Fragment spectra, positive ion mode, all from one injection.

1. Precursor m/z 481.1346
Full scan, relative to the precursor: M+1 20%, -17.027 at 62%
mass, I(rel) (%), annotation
384.1520, 6, C15H30NO6S2+ loss of H3NO3S
301.1585, 2, 
222.0983, 100, 
215.1719, 6, 
215.1464, 5, C12H23OS+
204.0874, 6, 
156.0850, 2, 
150.8984, 2, 
145.0494, 3, 
141.0732, 3, 
127.0391, 2, 
124.1122, 46, C8H14N+
107.0856, 10, C8H11+
97.1016, 2, 
91.0394, 2, 
85.0285, 7, C4H5O2+
82.0653, 3, 
81.0699, 3, 
80.9830, 2, 
79.0544, 16, C6H7+
58.0653, 2, 
55.0548, 2, 
-> Tentatively 7-methylthioheptyl glucosinolate, CSCCCCCCCC(=NOS(=O)(=O)O)SC1OC(CO)C(O)C(O)C1O or a related isomer (C15H29NO9S3, [M+NH4]+). (p = 0.62). Observed at 4.9 min. Collision energy 30.
Chance of each structure for C15H29NO9S3 [M+NH4]+: 7-methylthioheptyl glucosinolate, CSCCCCCCCC(=NOS(=O)(=O)O)SC1OC(CO)C(O)C(O)C1O: 37% | something else: 63%

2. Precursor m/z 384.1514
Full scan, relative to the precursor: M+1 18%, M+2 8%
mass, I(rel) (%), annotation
222.0982, 60, C9H20NOS2+
204.0876, 8, C9H18NS2+
156.0841, 10, C8H14NS+
145.0493, 10, C6H9O4+
141.0733, 15, C8H13S+
127.0391, 8, C6H7O3+
124.1121, 100, C8H14N+
107.0855, 38, C8H11+
97.1011, 8, C7H13+
97.0284, 8, C5H5O2+
85.0284, 33, C4H5O2+
83.0855, 8, C6H11+
82.0652, 22, C5H8N+
81.0700, 16, C6H9+
80.9827, 6, 
79.0543, 59, C6H7+
69.0698, 4, C5H9+
67.0543, 11, C5H7+
61.0286, 4, 
61.0109, 5, C2H5S+
58.0654, 10, C3H8N+
55.0546, 20, C4H7+
-> [M+H]+ of C15H29NO6S2; best candidate, uncertain: CSCCCCCCCC(=NO)SC1OC(CO)C(O)C(O)C1O. (p = 0.50). Observed at 4.9 min. Collision energy 30.
Chance of each structure for C15H29NO6S2 [M+H]+: CSCCCCCCCC(=NO)SC1OC(CO)C(O)C(O)C1O: 50% | something else: 50%

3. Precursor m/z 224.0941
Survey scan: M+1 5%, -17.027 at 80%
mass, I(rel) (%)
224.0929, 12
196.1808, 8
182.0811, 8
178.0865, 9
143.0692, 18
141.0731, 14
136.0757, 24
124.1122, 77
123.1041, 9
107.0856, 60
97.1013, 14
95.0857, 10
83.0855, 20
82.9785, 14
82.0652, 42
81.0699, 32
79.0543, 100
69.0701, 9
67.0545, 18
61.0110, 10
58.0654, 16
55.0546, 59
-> Small ions: 107.0856 C8H11+, 97.1013 C7H13+, 95.0857 C7H11+, 83.0855 C6H11+, 82.0652 C5H8N+, 81.0699 C6H9+, 79.0543 C6H7+, 69.0701 C5H9+, 67.0545 C5H7+, 58.0654 C3H8N+, 55.0546 C4H7+. Observed at 4.9 min. Collision energy 30.

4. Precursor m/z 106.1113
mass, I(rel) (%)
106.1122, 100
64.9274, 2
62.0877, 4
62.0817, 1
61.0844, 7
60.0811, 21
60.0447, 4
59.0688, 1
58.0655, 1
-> Small ions: 60.0811 C3H10N+. Observed at 5.0 min. Collision energy 30.

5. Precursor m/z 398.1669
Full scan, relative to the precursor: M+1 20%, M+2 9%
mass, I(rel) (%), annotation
236.1139, 66, C10H22NOS2+
218.1035, 9, C10H20NS2+
170.1001, 11, C9H16NS+
155.0890, 12, C9H15S+
145.0499, 9, C6H9O4+
143.0890, 5, C8H15S+
138.1279, 100, C9H16N+
127.0390, 9, C6H7O3+
121.1014, 22, C9H13+
97.0286, 8, C5H5O2+
96.0809, 21, C6H10N+
95.0856, 14, C7H11+
93.0700, 52, C7H9+
85.0285, 34, C4H5O2+
82.0652, 19, C5H8N+
81.0700, 11, C6H9+
80.9827, 6, 
79.0543, 17, C6H7+
69.0700, 24, C5H9+
67.0544, 7, C5H7+
61.0110, 5, C2H5S+
55.0546, 9, C4H7+
-> Tentatively 8-methylthiooctylglucosinolate, CSCCCCCCCCC(=NO)SC1OC(CO)C(O)C(O)C1O or a related isomer (C16H31NO6S2, [M+H]+). Likely class: Organooxygen compounds. (p = 0.63). Observed at 5.0 min. Collision energy 30.
Chance of each structure for C16H31NO6S2 [M+H]+: 8-methylthiooctylglucosinolate, CSCCCCCCCCC(=NO)SC1OC(CO)C(O)C(O)C1O: 32% | something else: 68%

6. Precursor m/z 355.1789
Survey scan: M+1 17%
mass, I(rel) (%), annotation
337.1065, 4, 
323.0918, 10, 
309.1122, 2, 
305.0809, 2, 
277.0866, 3, 
231.0652, 2, 
201.0547, 9, 
193.1259, 100, C9H21O2S+
193.0492, 1, 
175.1152, 28, C9H19OS+
175.0390, 2, 
162.0678, 5, 
161.0596, 3, 
137.0598, 6, C8H9O2+
111.1169, 14, C8H15+
69.0700, 41, C5H9+
55.0547, 2, 
-> Ion C15H31O7S+, likely [M+H]+ of C15H30O7S; structure open. (p = 0.80). Observed at 5.0 min. Collision energy 30.
Chance of each structure for C15H30O7S [M+H]+: C[S+]([O-])CCCCCCCCOC1OC(CO)C(O)C(O)C1O (in silico): 18% | something else: 82%

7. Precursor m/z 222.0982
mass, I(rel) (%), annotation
222.0980, 5, C9H20NOS2+ precursor
156.0845, 11, C8H14NS+ loss of CH6OS
141.0732, 34, C8H13S+ loss of CH7NOS
124.1122, 80, C8H14N+ loss of CH6OS2
123.1045, 9, 
107.0856, 57, C8H11+
105.0700, 6, C8H9+
97.1012, 13, C7H13+
96.0809, 9, C6H10N+
95.0855, 8, C7H11+
91.0540, 5, C7H7+
83.0855, 20, C6H11+
82.0652, 42, C5H8N+
81.0699, 32, C6H9+
80.9828, 12, CH5S2+
79.0543, 100, C6H7+
69.0701, 9, C5H9+
67.0544, 18, C5H7+
61.0110, 16, C2H5S+
58.0654, 15, C3H8N+
56.0498, 6, C3H6N+
55.0546, 61, C4H7+
-> Ion formula probably C9H20NOS2+. (p = 0.59). Observed at 5.0 min. Collision energy 30.
Chance of each structure for C9H19NOS2 [M+H]+: N-hydroxy-8-methylsulfanyloctanethioamide, CSCCCCCCCC(S)=NO (in silico): 12% | something else: 88%

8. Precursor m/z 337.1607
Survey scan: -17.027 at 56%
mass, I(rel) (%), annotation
305.0812, 2, 
273.0346, 4, 
182.0813, 1, 
162.0674, 2, 
158.0812, 100, C7H12NO3+
140.0708, 11, C7H10NO2+
137.0597, 2, 
116.0707, 5, C5H10NO2+
114.0371, 1, 
112.0757, 38, C6H10NO+
70.0653, 9, C4H8N+
-> Ion C13H25N2O8+, likely [M+NH4]+ of C13H21NO8; structure open. Likely class: Carboxylic acids and derivatives. (p = 0.89). Observed at 5.0 min. Collision energy 30.
Chance of each structure for C13H21NO8 [M+NH4]+: CC(=O)N1CCCC1C(=O)OC1OC(CO)C(O)C(O)C1O (in silico): 16% | something else: 84%

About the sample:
Organism or sample type: Arabidopsis thaliana
Instrument: Thermo Q Exactive HF hybrid Orbitrap
Material: plant tissue
Method: HILIC amide, positive mode
Dataset: Arabidopsis Nit1 knockout metabolomics
